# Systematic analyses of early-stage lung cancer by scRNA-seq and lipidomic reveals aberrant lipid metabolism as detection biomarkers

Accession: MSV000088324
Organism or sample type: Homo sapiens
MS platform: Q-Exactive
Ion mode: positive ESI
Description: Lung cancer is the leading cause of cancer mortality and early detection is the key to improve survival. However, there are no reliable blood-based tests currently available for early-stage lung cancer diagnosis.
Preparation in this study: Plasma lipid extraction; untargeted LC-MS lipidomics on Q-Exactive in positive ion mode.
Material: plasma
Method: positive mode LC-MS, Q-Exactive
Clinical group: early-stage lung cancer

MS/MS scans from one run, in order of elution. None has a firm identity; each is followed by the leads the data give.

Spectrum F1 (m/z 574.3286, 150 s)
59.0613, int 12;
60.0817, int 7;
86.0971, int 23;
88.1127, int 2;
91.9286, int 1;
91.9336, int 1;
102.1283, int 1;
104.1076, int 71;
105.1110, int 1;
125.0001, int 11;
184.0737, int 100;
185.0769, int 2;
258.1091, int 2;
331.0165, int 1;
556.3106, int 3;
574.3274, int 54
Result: Best ion formula, uncertain: C26H54ClNO8P+. This scan alone may not settle the call.
Possible structures for C26H54ClNO8P [M]+ (probability): CCCCCCCCC(O)C(Cl)CCCCCCCC(=O)OC(CO)CO[P+]([O-])(O)OCC[N+](C)(C)C 12% | something else 88%
Annotated peaks: 574.3274 = C26H54ClNO8P+ (precursor) | 104.1076 = C5H14NO+ | 86.0971 = C5H12N+ | 60.0817 = C3H10N+

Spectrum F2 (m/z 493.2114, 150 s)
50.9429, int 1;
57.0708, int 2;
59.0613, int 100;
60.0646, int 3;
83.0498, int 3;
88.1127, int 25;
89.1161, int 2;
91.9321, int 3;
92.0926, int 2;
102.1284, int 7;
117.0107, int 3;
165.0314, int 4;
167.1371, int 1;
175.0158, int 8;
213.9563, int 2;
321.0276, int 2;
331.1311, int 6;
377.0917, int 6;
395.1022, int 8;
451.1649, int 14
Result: Best ion formula, uncertain: C22H39O8P2+. Another ion of the same compound would help confirm this. Much of the strong signal is not assigned to this ion.

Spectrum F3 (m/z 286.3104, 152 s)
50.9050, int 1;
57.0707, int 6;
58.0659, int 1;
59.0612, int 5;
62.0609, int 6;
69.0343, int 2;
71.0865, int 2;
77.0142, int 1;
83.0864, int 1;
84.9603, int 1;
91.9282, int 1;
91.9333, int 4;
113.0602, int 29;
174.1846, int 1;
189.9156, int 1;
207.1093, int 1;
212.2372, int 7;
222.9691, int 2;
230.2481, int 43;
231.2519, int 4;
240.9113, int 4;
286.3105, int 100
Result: Best ion formula, uncertain: C18H40NO+.
Annotated peaks: 286.3105 = C18H40NO+ (precursor) | 230.2481 = C14H32NO+ | 212.2372 = C14H30N+ | 71.0865 = C5H11+ | 62.0609 = C2H8NO+ | 57.0707 = C4H9+
